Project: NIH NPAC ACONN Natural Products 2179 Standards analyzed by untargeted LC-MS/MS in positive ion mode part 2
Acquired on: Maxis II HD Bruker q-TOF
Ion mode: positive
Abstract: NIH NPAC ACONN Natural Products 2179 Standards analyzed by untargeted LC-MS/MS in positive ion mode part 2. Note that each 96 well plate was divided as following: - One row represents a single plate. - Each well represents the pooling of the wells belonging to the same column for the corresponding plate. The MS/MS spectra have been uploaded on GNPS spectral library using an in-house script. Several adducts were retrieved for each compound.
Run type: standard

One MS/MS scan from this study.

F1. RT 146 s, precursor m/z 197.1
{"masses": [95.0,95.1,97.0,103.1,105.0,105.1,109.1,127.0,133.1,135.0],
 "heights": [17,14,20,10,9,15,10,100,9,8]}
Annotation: Ion formula probably C8H14NaO4+. This spectrum alone may not be enough to confirm it. Confidence 0.54.
